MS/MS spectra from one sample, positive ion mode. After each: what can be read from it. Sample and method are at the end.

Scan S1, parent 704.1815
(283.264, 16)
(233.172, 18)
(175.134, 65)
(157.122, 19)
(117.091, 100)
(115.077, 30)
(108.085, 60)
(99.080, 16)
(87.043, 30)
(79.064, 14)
No annotation. It comes off at 570 s.

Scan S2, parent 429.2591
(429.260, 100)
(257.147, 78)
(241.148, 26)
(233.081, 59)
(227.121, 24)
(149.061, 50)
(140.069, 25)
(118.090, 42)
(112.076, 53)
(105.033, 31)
Unknown. It comes off at 233 s.

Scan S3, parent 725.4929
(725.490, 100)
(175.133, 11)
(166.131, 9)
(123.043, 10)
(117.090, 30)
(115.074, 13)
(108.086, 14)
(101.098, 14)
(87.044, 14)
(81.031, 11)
Low-mass fragments fit 87.044 C4H7O2+. It comes off at 597 s.

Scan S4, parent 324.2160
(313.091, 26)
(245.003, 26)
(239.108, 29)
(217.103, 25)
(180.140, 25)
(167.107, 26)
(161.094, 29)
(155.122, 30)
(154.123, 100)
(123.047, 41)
Ion formula C18H30NO4+; adduct and structure open. This scan alone may not settle the call. Much of the strong signal is not assigned to this ion. It comes off at 227 s.

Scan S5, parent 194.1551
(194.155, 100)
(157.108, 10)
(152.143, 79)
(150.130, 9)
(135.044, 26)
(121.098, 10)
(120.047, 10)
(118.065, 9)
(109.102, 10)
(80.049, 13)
Likely formula C12H19NO ([M+H]+, ion C12H20NO+). It comes off at 186 s.

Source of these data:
Source: Homo sapiens
Mass spectrometer: maXis
Study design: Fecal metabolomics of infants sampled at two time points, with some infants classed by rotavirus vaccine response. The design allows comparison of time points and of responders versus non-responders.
Sample metadata: extract: ethanol extraction; recent antibiotic use: <1 week; material: stool
Title: CMI - UVA Fecal Metabolomics 10.11.2018
Tags: CMI, GNPS, Fecal, Metabolomics
